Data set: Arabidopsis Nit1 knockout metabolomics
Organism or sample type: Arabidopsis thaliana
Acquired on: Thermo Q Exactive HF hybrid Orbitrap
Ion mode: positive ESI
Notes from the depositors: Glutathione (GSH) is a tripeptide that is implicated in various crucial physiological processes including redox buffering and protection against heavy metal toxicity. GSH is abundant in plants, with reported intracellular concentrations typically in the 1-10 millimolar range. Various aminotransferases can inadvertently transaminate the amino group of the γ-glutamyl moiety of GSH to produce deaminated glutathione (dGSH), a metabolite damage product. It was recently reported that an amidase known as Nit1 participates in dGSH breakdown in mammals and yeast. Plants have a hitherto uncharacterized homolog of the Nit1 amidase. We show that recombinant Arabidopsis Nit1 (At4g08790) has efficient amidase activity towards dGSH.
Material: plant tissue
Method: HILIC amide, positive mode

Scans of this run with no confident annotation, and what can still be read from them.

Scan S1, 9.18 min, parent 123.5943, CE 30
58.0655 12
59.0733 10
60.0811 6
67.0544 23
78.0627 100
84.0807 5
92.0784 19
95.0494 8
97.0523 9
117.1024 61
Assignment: No confident formula. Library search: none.

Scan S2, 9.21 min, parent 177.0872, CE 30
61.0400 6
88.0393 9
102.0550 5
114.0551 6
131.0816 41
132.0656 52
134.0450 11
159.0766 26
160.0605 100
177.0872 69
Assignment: [M+H]+ of C6H12N2O4, probably 2-[2-aminoethyl(carboxymethyl)amino]acetic acid, NCCN(CC(=O)O)CC(=O)O. Likely class: Carboxylic acids and derivatives. Estimated probability 0.70.
Chance of each structure for C6H12N2O4 [M+H]+: 0.70 2-[2-aminoethyl(carboxymethyl)amino]acetic acid, NCCN(CC(=O)O)CC(=O)O; 0.04 Ethylenediaminediacetic acid, O=C(O)CNCCNCC(=O)O; 0.26 other
Fragment ions: 88.0393 = C3H6NO2+; 102.0550 = C4H8NO2+; 114.0551 = C5H8NO2+; 131.0816 = C5H11N2O2+; 132.0656 = C5H10NO3+; 134.0450 = C4H8NO4+; 159.0766 = C6H11N2O3+; 160.0605 = C6H10NO4+; 177.0872 = C6H13N2O4+ precursor

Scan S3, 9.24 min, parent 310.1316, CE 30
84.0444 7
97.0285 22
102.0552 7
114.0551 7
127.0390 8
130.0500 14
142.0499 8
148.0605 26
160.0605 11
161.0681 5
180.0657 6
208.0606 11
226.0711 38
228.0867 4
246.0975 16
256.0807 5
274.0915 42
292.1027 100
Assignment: Small ions: 160.0605 C6H10NO4+, 148.0605 C5H10NO4+, 130.0500 C5H8NO3+, 114.0551 C5H8NO2+, 102.0552 C4H8NO2+, 97.0285 C5H5O2+, 84.0444 C4H6NO+. No confident formula. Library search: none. The spectrum may be mixed.

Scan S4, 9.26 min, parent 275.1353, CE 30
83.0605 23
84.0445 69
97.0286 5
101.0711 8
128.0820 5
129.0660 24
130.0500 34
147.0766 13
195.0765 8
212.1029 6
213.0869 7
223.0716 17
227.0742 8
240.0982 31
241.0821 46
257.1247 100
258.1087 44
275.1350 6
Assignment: Tentatively H-Gln-Gln-OH, NC(=O)CCC(N)C(=O)NC(CCC(N)=O)C(=O)O or a related isomer (C10H18N4O5, [M+H]+). Estimated probability 0.50.
Chance of each structure for C10H18N4O5 [M+H]+: 0.42 H-Gln-Gln-OH, NC(=O)CCC(N)C(=O)NC(CCC(N)=O)C(=O)O; 0.58 other
Fragment ions: 83.0605 = C4H7N2+; 84.0445 = C4H6NO+; 97.0286 = C5H5O2+; 101.0711 = C4H9N2O+; 128.0820 = C5H10N3O+; 129.0660 = C5H9N2O2+; 130.0500 = C5H8NO3+; 147.0766 = C5H11N2O3+; 195.0765 = C9H11N2O3+; 212.1029 = C9H14N3O3+; 213.0869 = C9H13N2O4+; 240.0982 = C10H14N3O4+; 257.1247 = C10H17N4O4+; 258.1087 = C10H16N3O5+; 275.1350 = C10H19N4O5+ precursor

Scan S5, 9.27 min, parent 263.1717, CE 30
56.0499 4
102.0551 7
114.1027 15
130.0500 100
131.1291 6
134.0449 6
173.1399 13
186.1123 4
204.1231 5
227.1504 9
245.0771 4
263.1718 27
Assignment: Likely formula C10H22N4O4 ([M+H]+, ion C10H23N4O4+). Estimated probability 0.79. The spectrum may be mixed.
Fragment ions: 56.0499 = C3H6N+; 102.0551 = C4H8NO2+; 114.1027 = C5H12N3+; 130.0500 = C5H8NO3+; 131.1291 = C5H15N4+; 134.0449 = C4H8NO4+; 173.1399 = C7H17N4O+; 186.1123 = C9H16NO3+; 204.1231 = C9H18NO4+; 227.1504 = C10H19N4O2+; 263.1718 = C10H23N4O4+ precursor

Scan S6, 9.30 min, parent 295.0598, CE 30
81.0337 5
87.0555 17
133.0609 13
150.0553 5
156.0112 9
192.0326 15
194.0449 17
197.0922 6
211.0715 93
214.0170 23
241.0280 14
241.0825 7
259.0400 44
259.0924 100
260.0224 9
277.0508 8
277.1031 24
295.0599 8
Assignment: Tentative composition C9H15N2O7S+. Estimated probability 0.56. The spectrum may be mixed.
Fragment ions: 81.0337 = C5H5O+; 87.0555 = C3H7N2O+; 133.0609 = C4H9N2O3+; 150.0553 = C8H8NO2+; 156.0112 = C6H6NO2S+; 192.0326 = C6H10NO4S+; 194.0449 = C9H8NO4+; 197.0922 = C9H13N2O3+; 211.0715 = C9H11N2O4+; 214.0170 = C8H8NO4S+; 241.0280 = C9H9N2O4S+; 260.0224 = C9H10NO6S+; 295.0599 = C9H15N2O7S+ precursor

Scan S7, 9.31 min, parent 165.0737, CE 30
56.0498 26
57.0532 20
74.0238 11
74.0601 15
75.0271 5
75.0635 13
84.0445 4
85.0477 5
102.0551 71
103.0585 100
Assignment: Small ions: 74.0601 C3H8NO+, 56.0498 C3H6N+. No confident formula. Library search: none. The spectrum may be mixed.

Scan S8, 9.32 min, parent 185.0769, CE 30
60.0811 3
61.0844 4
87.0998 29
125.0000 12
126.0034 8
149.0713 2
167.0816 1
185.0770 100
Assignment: The ion is C5H15NO4P+. What was isolated is the M+1 isotope of that ion.

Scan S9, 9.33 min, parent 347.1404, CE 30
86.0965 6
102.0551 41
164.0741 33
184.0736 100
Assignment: Small ions: 102.0551 C4H8NO2+, 86.0965 C5H12N+. No confident formula. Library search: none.

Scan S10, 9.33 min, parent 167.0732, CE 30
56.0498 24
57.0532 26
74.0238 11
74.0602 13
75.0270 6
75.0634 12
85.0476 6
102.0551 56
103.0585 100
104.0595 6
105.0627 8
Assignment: No confident formula. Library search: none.

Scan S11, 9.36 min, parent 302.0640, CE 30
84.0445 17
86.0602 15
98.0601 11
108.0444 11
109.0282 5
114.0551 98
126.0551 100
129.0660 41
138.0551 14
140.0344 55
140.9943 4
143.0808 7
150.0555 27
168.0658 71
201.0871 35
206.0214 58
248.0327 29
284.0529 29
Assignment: Tentatively N-Acetyl-D-Glucosamine 6-Phosphate, CC(=O)NC1C(O)OC(COP(=O)(O)O)C(O)C1O (C8H16NO9P, [M+H]+). Estimated probability 0.58.
Chance of each structure for C8H16NO9P [M+H]+: 0.58 N-Acetyl-D-Glucosamine 6-Phosphate, CC(=O)NC1C(O)OC(COP(=O)(O)O)C(O)C1O; 0.04 N-Acetyl-glucosamine 1-phosphate, CC(=O)NC1C(OP(=O)(O)O)OC(CO)C(O)C1O; 0.38 other
Fragment ions: 84.0445 = C4H6NO+; 86.0602 = C4H8NO+; 98.0601 = C5H8NO+; 108.0444 = C6H6NO+; 109.0282 = C6H5O2+; 114.0551 = C5H8NO2+; 126.0551 = C6H8NO2+; 138.0551 = C7H8NO2+; 140.0344 = C6H6NO3+; 140.9943 = C2H6O5P+; 150.0555 = C8H8NO2+; 206.0214 = C6H9NO5P+; 248.0327 = C8H11NO6P+; 284.0529 = C8H15NO8P+

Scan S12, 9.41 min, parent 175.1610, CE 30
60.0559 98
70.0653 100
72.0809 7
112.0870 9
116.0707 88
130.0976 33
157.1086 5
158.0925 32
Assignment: No confident formula. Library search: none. The spectrum may be mixed.

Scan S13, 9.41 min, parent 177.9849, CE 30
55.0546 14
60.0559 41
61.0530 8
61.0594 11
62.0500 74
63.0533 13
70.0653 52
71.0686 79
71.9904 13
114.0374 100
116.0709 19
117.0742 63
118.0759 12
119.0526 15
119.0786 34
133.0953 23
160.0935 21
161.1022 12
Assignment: No confident formula. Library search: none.

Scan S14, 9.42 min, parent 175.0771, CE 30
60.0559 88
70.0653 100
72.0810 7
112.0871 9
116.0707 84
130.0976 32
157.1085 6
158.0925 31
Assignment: Small ions: 130.0976 C5H12N3O+, 112.0871 C5H10N3+. No confident formula. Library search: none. The spectrum may be mixed.

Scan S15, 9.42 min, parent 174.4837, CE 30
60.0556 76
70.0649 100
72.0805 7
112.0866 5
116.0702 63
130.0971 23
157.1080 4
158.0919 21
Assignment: No confident formula. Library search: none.

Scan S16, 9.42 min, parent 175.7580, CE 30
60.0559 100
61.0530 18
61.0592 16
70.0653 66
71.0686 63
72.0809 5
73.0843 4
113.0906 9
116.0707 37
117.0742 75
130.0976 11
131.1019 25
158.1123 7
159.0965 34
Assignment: No confident formula. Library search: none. The spectrum may be mixed.

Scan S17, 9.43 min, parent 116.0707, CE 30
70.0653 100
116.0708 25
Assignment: The ion is C5H10NO2+. Possibly formed in the source. Estimated probability 1.00.
Fragment ions: 70.0653 = C4H8N+; 116.0708 = C5H10NO2+ precursor

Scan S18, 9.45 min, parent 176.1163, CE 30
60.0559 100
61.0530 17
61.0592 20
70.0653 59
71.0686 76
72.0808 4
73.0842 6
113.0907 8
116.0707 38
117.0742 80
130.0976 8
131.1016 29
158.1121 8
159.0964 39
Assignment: Small ions: 130.0976 C5H12N3O+, 116.0707 C5H10NO2+, 70.0653 C4H8N+. Often a marker: 70.0653 (proline immonium); isomers are possible. No confident formula. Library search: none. The spectrum may be mixed.

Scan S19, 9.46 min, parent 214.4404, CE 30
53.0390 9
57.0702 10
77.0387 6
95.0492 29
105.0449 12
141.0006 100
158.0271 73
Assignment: No confident formula. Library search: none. The spectrum may be mixed.

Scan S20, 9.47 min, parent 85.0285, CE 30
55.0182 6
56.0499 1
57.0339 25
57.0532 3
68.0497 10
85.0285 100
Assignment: The ion is C4H5O2+. This scan alone may not settle the call. Estimated probability 0.98.
Fragment ions: 55.0182 = C3H3O+; 57.0339 = C3H5O+; 85.0285 = C4H5O2+ precursor

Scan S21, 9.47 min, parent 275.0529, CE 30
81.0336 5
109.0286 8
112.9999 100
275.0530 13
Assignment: Tentatively COP(=O)(O)OC1C(O)C(O)C(O)C(O)C1O (C7H15O9P, [M+H]+). Estimated probability 0.66.
Chance of each structure for C7H15O9P [M+H]+: 0.66 COP(=O)(O)OC1C(O)C(O)C(O)C(O)C1O; 0.34 other
Fragment ions: 81.0336 = C5H5O+; 109.0286 = C6H5O2+; 112.9999 = CH6O4P+; 275.0530 = C7H16O9P+ precursor

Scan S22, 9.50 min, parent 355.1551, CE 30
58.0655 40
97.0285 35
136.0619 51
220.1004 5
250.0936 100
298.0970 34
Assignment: [M]+ of C14H23N6O3S, probably S-Adenosylmethioninamine, C[S+](CCCN)CC1OC(n2cnc3c(N)ncnc32)C(O)C1O. Estimated probability 0.82.
Chance of each structure for C14H23N6O3S [M]+: 0.82 S-Adenosylmethioninamine, C[S+](CCCN)CC1OC(n2cnc3c(N)ncnc32)C(O)C1O; 0.18 other
Fragment ions: 58.0655 = C3H8N+; 97.0285 = C5H5O2+; 136.0619 = C5H6N5+ protonated adenine; 220.1004 = C9H18NO3S+; 250.0936 = C10H12N5O3+ from *CC1OC(n2cnc3c(N)ncnc32)C(O)C1O; 298.0970 = C11H16N5O3S+

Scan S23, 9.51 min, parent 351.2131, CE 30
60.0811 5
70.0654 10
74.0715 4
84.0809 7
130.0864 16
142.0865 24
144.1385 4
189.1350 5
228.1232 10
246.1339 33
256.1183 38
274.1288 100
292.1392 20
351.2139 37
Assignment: Losses from the precursor: C3H9N to 292.1392. Small ions: 142.0865 C7H12NO2+, 130.0864 C6H12NO2+, 84.0809 C5H10N+, 70.0654 C4H8N+. Tentative formulas, best first: C15H31N2O7+ (81% of fragment height). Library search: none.

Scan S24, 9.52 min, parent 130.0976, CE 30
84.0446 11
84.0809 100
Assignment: The ion is C5H12N3O+. Possibly formed in the source. The spectrum may be mixed.

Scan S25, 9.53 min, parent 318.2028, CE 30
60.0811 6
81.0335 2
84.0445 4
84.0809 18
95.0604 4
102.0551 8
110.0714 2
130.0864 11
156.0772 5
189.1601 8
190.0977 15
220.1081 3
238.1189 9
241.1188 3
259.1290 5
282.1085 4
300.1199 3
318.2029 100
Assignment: Likely formula C14H27N3O5 ([M+H]+, ion C14H28N3O5+). Likely class: Carboxylic acids and derivatives. Estimated probability 0.76.
Fragment ions: 60.0811 = C3H10N+; 81.0335 = C5H5O+; 84.0445 = C4H6NO+; 84.0809 = C5H10N+; 95.0604 = C5H7N2+; 102.0551 = C4H8NO2+; 110.0714 = C5H8N3+; 130.0864 = C6H12NO2+; 156.0772 = C6H10N3O2+; 189.1601 = C9H21N2O2+; 220.1081 = C11H14N3O2+; 238.1189 = C11H16N3O3+; 241.1188 = C11H17N2O4+; 259.1290 = C11H19N2O5+; 318.2029 = C14H28N3O5+ precursor
